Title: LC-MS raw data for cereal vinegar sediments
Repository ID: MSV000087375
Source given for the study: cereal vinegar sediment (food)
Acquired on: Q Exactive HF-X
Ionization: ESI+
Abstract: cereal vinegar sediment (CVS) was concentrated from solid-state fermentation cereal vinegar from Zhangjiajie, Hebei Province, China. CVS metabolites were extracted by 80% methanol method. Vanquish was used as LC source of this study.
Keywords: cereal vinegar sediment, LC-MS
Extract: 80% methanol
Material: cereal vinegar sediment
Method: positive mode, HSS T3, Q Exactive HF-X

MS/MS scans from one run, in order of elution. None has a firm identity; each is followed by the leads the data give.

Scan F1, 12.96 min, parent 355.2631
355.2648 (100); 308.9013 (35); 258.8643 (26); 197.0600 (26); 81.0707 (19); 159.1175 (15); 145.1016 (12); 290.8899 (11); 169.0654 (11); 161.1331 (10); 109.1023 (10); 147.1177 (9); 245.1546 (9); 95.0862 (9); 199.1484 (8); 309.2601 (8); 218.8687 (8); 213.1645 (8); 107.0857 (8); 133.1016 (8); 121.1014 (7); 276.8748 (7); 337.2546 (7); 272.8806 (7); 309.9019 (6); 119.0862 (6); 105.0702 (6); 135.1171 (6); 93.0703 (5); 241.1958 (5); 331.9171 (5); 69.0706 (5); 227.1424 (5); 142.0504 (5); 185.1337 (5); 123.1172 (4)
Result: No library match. Formula: undetermined. Precursor loses H2O to 337.2546, CH2O2 to 309.2601. Fragments with one fitting formula: 161.1331 C12H17+, 159.1175 C12H15+, 147.1177 C11H15+, 145.1016 C11H13+, 142.0504 C6H8NO3+, 135.1171 C10H15+, 133.1016 C10H13+, 123.1172 C9H15+, 121.1014 C9H13+, 119.0862 C9H11+, 109.1023 C8H13+, 107.0857 C8H11+, 105.0702 C8H9+, 95.0862 C7H11+, 93.0703 C7H9+, 81.0707 C6H9+, 69.0706 C5H9+.

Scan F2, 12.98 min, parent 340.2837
283.2644 (100) <C18H35O2+ (loss of C2H3NO)>; 258.1707 (84); 58.0661 (69) <C3H8N+>; 123.1174 (67) <C9H15+>; 109.0291 (34) <C6H5O2+>; 81.0706 (33) <C6H9+>; 102.0922 (33) <C5H12NO+>; 140.1440 (28) <C9H18N+>; 57.0707 (28) <C4H9+>; 95.0499 (25) <C6H7O+>; 340.2817 (22); 71.0863 (19) <C5H11+>; 69.0705 (19) <C5H9+>; 62.0608 (19) <C2H8NO+>; 318.0809 (17); 95.0863 (17) <C7H11+>; 83.0862 (15) <C6H11+>; 317.0885 (15); 85.1019 (15) <C6H13+>; 84.0815 (15) <C5H10N+>; 284.2666 (14); 109.1019 (13) <C8H13+>; 109.0651 (12) <C7H9O+>; 67.0550 (11) <C5H7+>; 258.0771 (11); 55.0550 (11) <C4H7+>; 221.0565 (9); 97.1019 (8) <C7H13+>; 82.0744 (8); 259.1726 (8); 121.1017 (8) <C9H13+>; 57.0341 (7) <C3H5O+>; 170.0733 (7); 212.1642 (7); 148.1127 (7) <C10H14N+ (loss of C10H24O3)>; 214.0874 (7)
Result: Best ion formula, uncertain: C20H38NO3+.
Ranked candidates for C20H37NO3 [M+H]+: (2,2,6,6-tetramethylpiperidin-4-yl) 10-oxoundecanoate, CC(=O)CCCCCCCCC(=O)OC1CC(C)(C)NC(C)(C)C1, p=0.10; CCCCCCCCCC(=O)C(=O)OC1CC(C)(C)NC(C)(C)C1 (in silico), p=0.04; something else, p=0.86

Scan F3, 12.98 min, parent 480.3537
480.3551 (100) <C24H50NO8+ (precursor)>; 308.2955 (76); 118.0505 (59) <C4H8NO3+>; 222.0983 (58) <C8H16NO6+>; 462.3427 (36); 318.3016 (34) <C18H40NO3+ (loss of C6H10O5)>; 300.2918 (23) <C18H38NO2+ (loss of C6H12O6)>; 117.0553 (22) <C5H9O3+>; 60.0452 (19) <C2H6NO+>; 88.0398 (18) <C3H6NO2+>; 180.0869 (15) <C6H14NO5+>; 99.0447 (13) <C5H7O2+>; 339.2897 (13) <C21H39O3+ (loss of C3H11NO5)>; 306.2792 (9); 403.0625 (9); 414.3195 (9); 176.0928 (8) <C7H14NO4+>; 357.1152 (8); 144.0663 (7) <C6H10NO3+>; 282.2808 (7) <C18H36NO+ (loss of C6H14O7)>; 204.0876 (6) <C8H14NO5+>; 434.3468 (6); 404.0495 (6); 158.0807 (5); 426.3220 (5) <C24H44NO5+ (loss of 3 H2O)>; 86.0971 (5) <C5H12N+>; 412.3766 (5); 81.0339 (5) <C5H5O+>; 340.2866 (5); 74.0608 (4) <C3H8NO+>; 141.8458 (4)
Result: Best ion formula, uncertain: C24H50NO8+.

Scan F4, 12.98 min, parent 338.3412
292.1621 (100); 97.1018 (47) <C7H13+>; 95.0862 (45) <C7H11+>; 83.0864 (42) <C6H11+>; 69.0707 (41) <C5H9+>; 316.0856 (39); 81.0708 (38) <C6H9+>; 109.1019 (30) <C8H13+>; 57.0707 (28) <C4H9+>; 135.1174 (26) <C10H15+>; 338.3447 (23) <C22H44NO+ (precursor)>; 121.1016 (23) <C9H13+>; 71.0865 (21) <C5H11+>; 55.0551 (19) <C4H7+>; 111.0812 (17) <C7H11O+>; 290.1538 (16); 149.1336 (16) <C11H17+ (loss of C11H27NO)>; 123.1173 (16) <C9H15+>; 321.2591 (15); 111.1175 (15) <C8H15+>; 67.0551 (15) <C5H7+>; 298.0740 (15); 57.0343 (14) <C3H5O+>; 291.1586 (13); 227.0382 (13); 191.0014 (13); 85.1019 (13) <C6H13+>; 297.0762 (11); 93.0703 (10) <C7H9+>; 321.3162 (9) <C22H41O+ (loss of NH3)>; 86.0974 (9) <C5H12N+>; 303.3052 (8) <C22H39+ (loss of H2O + NH3)>; 107.0862 (8) <C8H11+>; 125.0962 (8) <C8H13O+>; 114.0917 (8) <C6H12NO+>; 137.1332 (8) <C10H17+>
Result: The ion is C22H44NO+.

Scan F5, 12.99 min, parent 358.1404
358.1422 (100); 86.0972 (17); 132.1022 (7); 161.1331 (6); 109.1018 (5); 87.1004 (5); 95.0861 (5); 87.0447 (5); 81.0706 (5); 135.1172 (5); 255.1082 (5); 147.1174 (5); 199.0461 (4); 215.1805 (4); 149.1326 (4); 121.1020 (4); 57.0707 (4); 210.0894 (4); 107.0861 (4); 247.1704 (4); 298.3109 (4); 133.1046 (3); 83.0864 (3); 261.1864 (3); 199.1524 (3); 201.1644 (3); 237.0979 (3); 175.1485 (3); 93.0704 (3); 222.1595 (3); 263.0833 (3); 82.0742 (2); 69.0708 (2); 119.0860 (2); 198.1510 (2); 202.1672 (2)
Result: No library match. Formula: undetermined. Fragments with one fitting formula: 161.1331 C12H17+, 149.1326 C11H17+, 147.1174 C11H15+, 135.1172 C10H15+, 132.1022 C6H14NO2+, 121.1020 C9H13+, 119.0860 C9H11+, 109.1018 C8H13+, 107.0861 C8H11+, 95.0861 C7H11+, 93.0704 C7H9+, 87.0447 C4H7O2+, 86.0972 C5H12N+, 83.0864 C6H11+, 81.0706 C6H9+, 69.0708 C5H9+, 57.0707 C4H9+. Often a marker: 86.0972 (leucine or isoleucine immonium); isomers are possible.

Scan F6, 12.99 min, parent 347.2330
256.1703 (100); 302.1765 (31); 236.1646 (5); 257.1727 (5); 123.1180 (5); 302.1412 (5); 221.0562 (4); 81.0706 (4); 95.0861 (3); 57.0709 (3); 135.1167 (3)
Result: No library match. Tentative formulas, best first: C20H31N2O3+ (69% of fragment height). The first would be C20H30N2O3 as [M+H]+. If C20H31N2O3+: peaks explained: 302.1765 C18H24NO3+, 256.1703 C17H22NO+, 236.1646 C14H22NO2+, 123.1180 C9H15+. Precursor loses C2H7N to 302.1765, C3H9NO2 to 256.1703.

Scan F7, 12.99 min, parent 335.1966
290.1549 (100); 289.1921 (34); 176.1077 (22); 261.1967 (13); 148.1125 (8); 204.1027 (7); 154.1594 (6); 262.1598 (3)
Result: Best ion formula, uncertain: C18H27N2O4+.

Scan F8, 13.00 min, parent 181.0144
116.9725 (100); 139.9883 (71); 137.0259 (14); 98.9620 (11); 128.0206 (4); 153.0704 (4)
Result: Likely inorganic or metal-containing ion.

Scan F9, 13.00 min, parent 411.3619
83.0863 (100) <C6H11+>; 411.3651 (48) <C29H47O+ (precursor)>; 97.0656 (34) <C6H9O+>; 69.0707 (28) <C5H9+>; 109.0655 (23) <C7H9O+>; 57.0707 (20) <C4H9+>; 55.0551 (15) <C4H7+>; 97.1018 (11) <C7H13+>; 81.0707 (9) <C6H9+>; 71.0863 (7) <C5H11+>; 370.1587 (5); 218.1182 (5); 110.0604 (4); 95.0859 (4) <C7H11+>; 109.1014 (4); 246.1127 (3)
Result: Tentatively Stigmasta-4,22-dien-3-one, CCC(C=CC(C)C1CCC2C3CCC4=CC(=O)CCC4(C)C3CCC12C)C(C)C (C29H46O, [M+H]+). Likely class: Steroids and steroid derivatives.
Ranked candidates for C29H46O [M+H]+: Stigmasta-4,22-dien-3-one, CCC(C=CC(C)C1CCC2C3CCC4=CC(=O)CCC4(C)C3CCC12C)C(C)C, p=0.58; something else, p=0.42

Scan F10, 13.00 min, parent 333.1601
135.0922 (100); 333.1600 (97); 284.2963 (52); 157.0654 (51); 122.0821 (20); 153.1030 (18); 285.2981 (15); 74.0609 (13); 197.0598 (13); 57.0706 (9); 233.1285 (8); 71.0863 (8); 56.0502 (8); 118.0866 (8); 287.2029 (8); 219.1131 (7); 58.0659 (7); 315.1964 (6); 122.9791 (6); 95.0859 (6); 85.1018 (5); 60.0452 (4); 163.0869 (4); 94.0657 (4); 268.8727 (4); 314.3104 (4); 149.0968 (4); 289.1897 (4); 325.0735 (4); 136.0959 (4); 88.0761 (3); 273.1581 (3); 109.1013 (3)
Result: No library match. Formula: undetermined. Fragments with one fitting formula: 153.1030 C8H13N2O+, 135.0922 C8H11N2+, 122.0821 C4H12NO3+, 118.0866 C5H12NO2+, 95.0859 C7H11+, 74.0609 C3H8NO+, 71.0863 C5H11+, 58.0659 C3H8N+, 57.0706 C4H9+, 56.0502 C3H6N+.

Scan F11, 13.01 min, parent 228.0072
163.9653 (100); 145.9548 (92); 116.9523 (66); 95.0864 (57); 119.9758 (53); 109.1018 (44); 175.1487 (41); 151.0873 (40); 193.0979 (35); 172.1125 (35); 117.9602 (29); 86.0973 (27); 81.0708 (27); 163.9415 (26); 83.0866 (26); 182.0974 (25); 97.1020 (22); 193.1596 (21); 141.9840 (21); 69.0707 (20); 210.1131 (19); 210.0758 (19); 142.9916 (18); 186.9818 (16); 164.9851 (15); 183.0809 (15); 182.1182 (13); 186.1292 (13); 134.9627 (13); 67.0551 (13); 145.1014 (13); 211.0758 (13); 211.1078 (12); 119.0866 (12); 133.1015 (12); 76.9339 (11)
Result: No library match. Formula: undetermined.

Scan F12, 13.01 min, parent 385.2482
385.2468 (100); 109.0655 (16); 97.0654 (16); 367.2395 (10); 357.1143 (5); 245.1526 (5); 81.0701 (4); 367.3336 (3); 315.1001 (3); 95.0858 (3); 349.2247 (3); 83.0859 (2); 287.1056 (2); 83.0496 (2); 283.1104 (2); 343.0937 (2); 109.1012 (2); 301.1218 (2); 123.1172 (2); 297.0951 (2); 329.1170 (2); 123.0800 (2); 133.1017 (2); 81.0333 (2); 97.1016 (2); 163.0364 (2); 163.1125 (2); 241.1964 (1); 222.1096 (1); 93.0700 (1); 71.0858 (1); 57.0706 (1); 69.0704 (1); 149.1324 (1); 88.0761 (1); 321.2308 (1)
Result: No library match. Tentative formulas, best first: C23H33N2O3+ (53% of fragment height). The first would be C23H32N2O3 as [M+H]+. If C23H33N2O3+: main product ions: 367.2395 C23H31N2O2+, 241.1964 C18H25+, 163.1125 C11H15O+, 149.1324 C11H17+, 133.1017 C10H13+, 123.1172 C9H15+, 109.1012 C8H13+, 109.0655 C7H9O+, 97.1016 C7H13+, 97.0654 C6H9O+, 95.0858 C7H11+, 93.0700 C7H9+, 88.0761 C4H10NO+, 83.0859 C6H11+, 83.0496 C5H7O+, 81.0701 C6H9+, 81.0333 C5H5O+, 71.0858 C5H11+, 69.0704 C5H9+, 57.0706 C4H9+. Precursor loses H2O to 367.2395.

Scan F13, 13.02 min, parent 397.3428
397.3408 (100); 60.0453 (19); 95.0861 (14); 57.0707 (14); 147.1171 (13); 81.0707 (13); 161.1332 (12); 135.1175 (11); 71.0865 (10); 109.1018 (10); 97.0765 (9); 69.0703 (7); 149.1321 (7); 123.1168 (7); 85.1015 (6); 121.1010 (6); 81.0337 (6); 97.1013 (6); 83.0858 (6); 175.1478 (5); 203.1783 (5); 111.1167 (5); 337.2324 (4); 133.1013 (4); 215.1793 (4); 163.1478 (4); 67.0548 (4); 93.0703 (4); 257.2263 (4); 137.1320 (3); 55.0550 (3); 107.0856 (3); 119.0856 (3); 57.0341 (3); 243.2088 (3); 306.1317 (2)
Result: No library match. Tentative formulas, best first: C23H45N2O3+ (79% of fragment height). The first would be C23H44N2O3 as [M+H]+. If C23H45N2O3+: assigned ions: 243.2088 C13H27N2O2+, 161.1332 C12H17+, 147.1171 C11H15+, 135.1175 C10H15+, 133.1013 C10H13+, 123.1168 C9H15+, 121.1010 C9H13+, 119.0856 C9H11+, 111.1167 C8H15+, 109.1018 C8H13+, 107.0856 C8H11+, 97.1013 C7H13+, 97.0765 C5H9N2+, 95.0861 C7H11+, 93.0703 C7H9+, 85.1015 C6H13+, 83.0858 C6H11+, 81.0707 C6H9+, 81.0337 C5H5O+, 71.0865 C5H11+, 69.0703 C5H9+, 67.0548 C5H7+, 60.0453 C2H6NO+, 57.0707 C4H9+, 57.0341 C3H5O+, 55.0550 C4H7+.

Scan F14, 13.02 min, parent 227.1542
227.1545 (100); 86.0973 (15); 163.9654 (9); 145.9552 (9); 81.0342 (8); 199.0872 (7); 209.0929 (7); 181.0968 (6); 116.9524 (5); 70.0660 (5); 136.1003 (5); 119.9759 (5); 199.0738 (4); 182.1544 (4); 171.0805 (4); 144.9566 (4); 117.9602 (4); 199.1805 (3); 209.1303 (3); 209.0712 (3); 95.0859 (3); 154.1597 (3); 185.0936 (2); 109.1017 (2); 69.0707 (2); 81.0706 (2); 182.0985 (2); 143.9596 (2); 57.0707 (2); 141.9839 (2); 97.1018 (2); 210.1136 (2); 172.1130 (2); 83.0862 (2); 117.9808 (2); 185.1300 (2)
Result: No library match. Formula: undetermined. Fragments with one fitting formula: 172.1130 C12H14N+, 154.1597 C10H20N+, 109.1017 C8H13+, 97.1018 C7H13+, 95.0859 C7H11+, 86.0973 C5H12N+, 83.0862 C6H11+, 81.0706 C6H9+, 70.0660 C4H8N+, 69.0707 C5H9+, 57.0707 C4H9+. Often a marker: 86.0973 (leucine or isoleucine immonium), 70.0660 (proline immonium); isomers are possible.

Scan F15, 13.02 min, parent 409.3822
310.1423 (100); 242.1546 (42); 95.0862 (35) <C7H11+>; 109.1019 (29) <C8H13+>; 149.1330 (21) <C11H17+>; 81.0706 (20) <C6H9+>; 191.1797 (18) <C14H23+>; 137.1332 (17) <C10H17+>; 292.1306 (16); 121.1018 (16) <C9H13+>; 123.1177 (14) <C9H15+>; 135.1175 (14) <C10H15+>; 203.1802 (14) <C15H23+>; 369.1577 (12); 217.1955 (12) <C16H25+ (loss of C14H24)>; 349.2734 (12); 83.0863 (11) <C6H11+>; 189.1648 (11) <C14H21+>; 69.0708 (11) <C5H9+>; 140.0684 (10); 107.0860 (9) <C8H11+>; 147.1171 (9) <C11H15+>; 311.1467 (9); 109.0767 (8); 205.1961 (7) <C15H25+>; 177.1646 (7) <C13H21+>; 161.1335 (7) <C12H17+>; 163.1486 (6) <C12H19+>; 97.1017 (6) <C7H13+>; 111.1169 (6) <C8H15+>; 231.2125 (5) <C17H27+ (loss of C13H22)>; 57.0708 (5) <C4H9+>; 133.1015 (5) <C10H13+>; 270.1491 (5); 271.2404 (5); 257.2274 (4) <C19H29+ (loss of C11H20)>
Result: Ion C30H49+, likely [M+H-H2O]+ of C30H50O; structure open. This scan alone may not settle the call.
